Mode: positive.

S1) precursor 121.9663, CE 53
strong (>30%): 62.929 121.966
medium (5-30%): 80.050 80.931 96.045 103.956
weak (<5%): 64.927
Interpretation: Reads as inorganic or metal-containing ion. RT 516 s.

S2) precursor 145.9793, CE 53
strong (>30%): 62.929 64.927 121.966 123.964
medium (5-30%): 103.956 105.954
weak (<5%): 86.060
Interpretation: Reads as inorganic or metal-containing ion. The spectrum may be mixed. RT 516 s.

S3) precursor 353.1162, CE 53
strong (>30%): 91.054 [C7H7+] 128.053 [C6H10NS+] 160.043 [C6H10NO2S+ loss of C10H11NO3] 174.058 [C7H12NO2S+ loss of C9H9NO3] 309.127 [C15H21N2O3S+ loss of CO2]
medium (5-30%): 58.995 [C2H3S+] 59.061 [C2H7N2+] 65.039 [C5H5+] 70.065 [C4H8N+] 87.026 [C4H7S+] 94.065 [C6H8N+] 100.039 [C4H6NO2+] 113.029 114.037 [C5H8NS+] 136.076 [C8H10NO+] 146.063 [C6H12NOS+] 161.046 177.102 [C10H13N2O+ loss of C6H8O4S] 217.064 [C8H13N2O3S+ loss of C8H8O2] 263.121 [C14H19N2OS+ loss of C2H2O4] 310.129 353.117 [C16H21N2O5S+ precursor]
Interpretation: [M+H]+ of C16H20N2O5S; best candidate, uncertain: Benzylpenicilloic acid, CC1(C)SC(C(NC(=O)Cc2ccccc2)C(=O)O)NC1C(=O)O. Likely class: Carboxylic acids and derivatives. RT 517 s.
Candidates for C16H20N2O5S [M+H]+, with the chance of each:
Benzylpenicilloic acid, CC1(C)SC(C(NC(=O)Cc2ccccc2)C(=O)O)NC1C(=O)O: 69%
CC1(C)C(C(=O)O)N2C(=O)C(NC(=O)Cc3ccccc3)C2[SH]1O: 7%
none of these: 24%

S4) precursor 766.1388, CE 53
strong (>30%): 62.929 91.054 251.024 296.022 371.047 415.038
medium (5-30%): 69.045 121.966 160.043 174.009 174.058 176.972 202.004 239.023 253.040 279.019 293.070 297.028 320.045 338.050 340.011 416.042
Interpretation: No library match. Formula: undetermined. By mass alone: 91.054 C7H7+, 69.045 C3H5N2+. Commonly read as 91.054 (benzyl or tropylium), though other structures fit. RT 519 s.

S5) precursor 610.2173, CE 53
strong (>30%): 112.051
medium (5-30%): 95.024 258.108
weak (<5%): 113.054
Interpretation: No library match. Formula: undetermined. By mass alone: 112.051 C4H6N3O+, 95.024 C4H3N2O+. RT 519 s.

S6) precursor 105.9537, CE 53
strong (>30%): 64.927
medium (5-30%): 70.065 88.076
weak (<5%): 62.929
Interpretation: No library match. Formula: undetermined. RT 520 s.

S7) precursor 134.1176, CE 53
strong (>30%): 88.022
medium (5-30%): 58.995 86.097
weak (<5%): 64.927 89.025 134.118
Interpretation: Best ion formula, uncertain: C6H16NO2+. Much of the strong signal is not assigned to this ion. The spectrum may be mixed. RT 520 s.

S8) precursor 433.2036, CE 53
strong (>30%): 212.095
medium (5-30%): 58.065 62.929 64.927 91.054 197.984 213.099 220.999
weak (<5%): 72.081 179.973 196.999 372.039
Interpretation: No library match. Formula: undetermined. By mass alone: 91.054 C7H7+, 58.065 C3H8N+. RT 522 s.

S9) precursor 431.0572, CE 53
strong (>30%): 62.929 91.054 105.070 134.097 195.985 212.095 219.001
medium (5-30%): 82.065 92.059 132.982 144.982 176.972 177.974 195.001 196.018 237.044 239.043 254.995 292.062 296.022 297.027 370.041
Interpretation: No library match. Formula: undetermined. By mass alone: 134.097 C9H12N+, 105.070 C8H9+, 91.054 C7H7+, 82.065 C5H8N+. Commonly read as 91.054 (benzyl or tropylium), though other structures fit. RT 522 s.

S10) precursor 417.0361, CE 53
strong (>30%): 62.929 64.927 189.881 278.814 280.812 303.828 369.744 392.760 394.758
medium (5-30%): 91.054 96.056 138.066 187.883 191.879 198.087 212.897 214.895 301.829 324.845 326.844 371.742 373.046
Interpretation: Reads as inorganic or metal-containing ion. The spectrum may be mixed. RT 523 s.

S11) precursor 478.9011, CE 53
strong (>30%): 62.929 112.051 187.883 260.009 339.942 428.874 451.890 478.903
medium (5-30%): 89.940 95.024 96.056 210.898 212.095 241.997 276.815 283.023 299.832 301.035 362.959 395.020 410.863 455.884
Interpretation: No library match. Formula: undetermined. Neutral losses: HCN to 451.890. By mass alone: 112.051 C4H6N3O+, 96.056 C4H6N3+, 95.024 C4H3N2O+. RT 523 s.

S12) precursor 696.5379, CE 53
strong (>30%): 100.112 [C6H14N+] 210.149 [C12H20NO2+] 679.510 [C36H67N6O6+ loss of NH3] 680.514
medium (5-30%): 55.054 [C4H7+] 182.154 [C11H20NO+] 209.165 [C12H21N2O+] 326.280 [C18H36N3O2+]
weak (<5%): 83.086 [C6H11+] 111.044 128.071 211.152 226.191 [C12H24N3O+] 227.176 228.160 [C12H22NO3+] 336.228 452.359 661.500 [C36H65N6O5+ loss of H2O + NH3]
Interpretation: Tentatively O=C1CCCCC(=O)NCCCCCCNC(=O)CCCCC(=O)NCCCCCCNC(=O)CCCCC(=O)NCCCCCCN1 or a related isomer (C36H66N6O6, [M+NH4]+). RT 523 s.
Candidates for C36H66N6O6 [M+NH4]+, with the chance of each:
O=C1CCCCC(=O)NCCCCCCNC(=O)CCCCC(=O)NCCCCCCNC(=O)CCCCC(=O)NCCCCCCN1: 36%
none of these: 64%

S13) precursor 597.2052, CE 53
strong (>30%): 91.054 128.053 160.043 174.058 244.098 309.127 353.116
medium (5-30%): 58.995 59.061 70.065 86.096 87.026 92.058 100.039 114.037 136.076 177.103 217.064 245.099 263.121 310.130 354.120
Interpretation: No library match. Formula: undetermined. By mass alone: 136.076 C8H10NO+, 100.039 C4H6NO2+, 91.054 C7H7+, 86.096 C5H12N+, 70.065 C4H8N+, 59.061 C2H7N2+. Commonly read as 91.054 (benzyl or tropylium), though other structures fit. RT 523 s.

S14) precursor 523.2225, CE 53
strong (>30%): 91.054 [C7H7+] 128.053 [C6H10NS+] 160.043 [C6H10NO2S+] 174.058 [C7H12NO2S+] 309.127 [C15H21N2O3S+] 353.117 [C16H21N2O5S+ loss of C8H14N2O2]
medium (5-30%): 58.995 [C2H3S+] 59.060 [C2H7N2+] 70.065 [C4H8N+] 87.026 [C4H7S+] 92.058 100.039 [C4H6NO2+] 113.060 [C6H9O2+] 114.037 [C5H8NS+] 125.107 [C7H13N2+] 136.076 [C8H10NO+] 171.113 [C8H15N2O2+] 177.102 [C10H13N2O+] 217.064 263.120 310.130 354.120
Interpretation: Best ion formula, uncertain: C24H35N4O7S+. RT 524 s.

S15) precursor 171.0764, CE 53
strong (>30%): 96.068 125.071 [C6H9N2O+ loss of CH2O2] 125.107 171.076 [C7H11N2O3+ precursor]
medium (5-30%): 57.058 81.045 [C4H5N2+ loss of C3H6O3] 95.060 [C5H7N2+ loss of C2H4O3] 97.076 [C5H9N2+ loss of C2H2O3] 126.091 134.060 152.071
weak (<5%): 68.050 [C4H6N+ loss of C3H5NO3] 72.044 79.054 [C6H7+ loss of CH4N2O3] 84.081 [C5H10N+ loss of C2HNO3] 108.081 114.091 124.076 126.075 126.111 153.075 154.086
Interpretation: [M+H]+ of C7H10N2O3; best candidate, uncertain: 1-methyl-5-imidazolelactic acid, Cn1cncc1CC(O)C(=O)O. Likely class: Azoles. The spectrum may be mixed. RT 525 s.
Candidates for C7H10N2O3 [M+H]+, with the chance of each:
1-methyl-5-imidazolelactic acid, Cn1cncc1CC(O)C(=O)O: 63%
2-hydroxy-3-(1-methylimidazol-4-yl)propanoic acid, Cn1cnc(CC(O)C(=O)O)c1: 6%
none of these: 31%

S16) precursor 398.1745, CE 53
strong (>30%): 91.054 [C7H7+] 128.053 [C6H10NS+] 160.043 [C6H10NO2S+] 174.058 [C7H12NO2S+] 309.127 [C15H21N2O3S+ loss of C3H7NO2] 353.117 [C16H21N2O5S+ loss of C2H7N]
medium (5-30%): 58.995 [C2H3S+] 59.061 [C2H7N2+] 70.065 [C4H8N+] 87.026 [C4H7S+] 100.039 [C4H6NO2+] 113.029 114.037 [C5H8NS+] 136.076 [C8H10NO+] 146.063 [C6H12NOS+] 161.046 177.102 [C10H13N2O+] 217.064 263.121 [C14H19N2OS+ loss of C4H9NO4] 310.130 335.106 [C16H19N2O4S+ loss of C2H9NO] 354.120
Interpretation: [M+NH4]+ of C18H24N2O5S; best candidate, uncertain: CCOC(=O)C(NC(=O)Cc1ccccc1)C1NC(C(=O)O)C(C)(C)S1. RT 526 s.
Candidates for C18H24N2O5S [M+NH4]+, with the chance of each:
CCOC(=O)C(NC(=O)Cc1ccccc1)C1NC(C(=O)O)C(C)(C)S1: 51%
none of these: 49%

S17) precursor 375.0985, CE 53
strong (>30%): 253.131 [C14H18N2NaO+ loss of C2H2O4S] 331.109 [C15H20N2NaO3S+ loss of CO2]
medium (5-30%): 91.054 [C7H7+] 254.134 332.112 375.098 [C16H20N2NaO5S+ precursor]
weak (<5%): 199.084
Interpretation: Tentatively Benzylpenicilloic acid, CC1(C)SC(C(NC(=O)Cc2ccccc2)C(=O)O)NC1C(=O)O or a related isomer (C16H20N2O5S, [M+Na]+). RT 526 s.
Candidates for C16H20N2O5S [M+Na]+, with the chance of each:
Benzylpenicilloic acid, CC1(C)SC(C(NC(=O)Cc2ccccc2)C(=O)O)NC1C(=O)O: 33%
CC(C)(S)C(NC=C(NC(=O)Cc1ccccc1)C(=O)O)C(=O)O: 10%
CC1(C)C(C(=O)O)N2C(=O)C(NC(=O)Cc3ccccc3)C2[SH]1O: 5%
none of these: 52%

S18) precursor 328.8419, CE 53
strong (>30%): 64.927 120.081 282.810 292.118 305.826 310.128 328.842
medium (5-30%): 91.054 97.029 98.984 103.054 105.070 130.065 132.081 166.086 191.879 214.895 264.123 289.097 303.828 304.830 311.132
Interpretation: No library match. Formula: undetermined. By mass alone: 120.081 C8H10N+, 105.070 C8H9+, 103.054 C8H7+, 97.029 C5H5O2+, 91.054 C7H7+. Commonly read as 120.081 (phenylalanine immonium), 91.054 (benzyl or tropylium), though other structures fit. The spectrum may be mixed. RT 526 s.

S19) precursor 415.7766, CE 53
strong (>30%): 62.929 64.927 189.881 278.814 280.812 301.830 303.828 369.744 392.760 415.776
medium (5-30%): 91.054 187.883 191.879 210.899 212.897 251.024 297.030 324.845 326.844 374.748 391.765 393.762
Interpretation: Reads as inorganic or metal-containing ion. RT 527 s.

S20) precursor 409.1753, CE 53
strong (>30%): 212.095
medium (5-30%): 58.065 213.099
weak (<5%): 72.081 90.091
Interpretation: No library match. Candidate ion formulas, none certain: C15H29N4O7S+, score 0.09. By mass alone: 58.065 C3H8N+. RT 527 s.

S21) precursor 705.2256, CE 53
strong (>30%): 91.054 [C7H7+] 128.053 [C6H10NS+] 160.043 [C6H10NO2S+] 174.058 [C7H12NO2S+] 309.127 [C15H21N2O3S+] 353.116 [C16H21N2O5S+]
medium (5-30%): 58.995 [C2H3S+] 59.061 [C2H7N2+] 65.039 [C5H5+] 70.065 [C4H8N+] 87.026 [C4H7S+] 100.040 [C4H6NO2+] 113.029 114.037 [C5H8NS+] 136.076 [C8H10NO+] 146.063 [C6H12NOS+] 177.102 [C10H13N2O+] 184.074 217.064 263.121 [C14H19N2OS+] 310.130 354.119
Interpretation: Best ion formula, uncertain: C32H41N4O10S2+. RT 527 s.

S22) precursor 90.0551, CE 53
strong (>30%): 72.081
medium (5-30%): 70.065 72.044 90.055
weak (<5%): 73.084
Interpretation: Composition C3H8NO2+; not identified further. Much of the strong signal is not assigned to this ion. RT 529 s.

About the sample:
Acquired on: Thermo Q Exactive Orbitrap
Run type: pooled QC
Method: MS/MS positive mode
Sample metadata: material: Cultured cells; chromatography: HILIC; SeQuant ZIC-pHILIC (150 x 4.2 mm, 5 um)
Data set: Chemoresistant Cancer Cell Lines are Characterized by Migratory, Amino Acid Metabolism, Protein Catabolism and IFN1 Signalling Perturbations
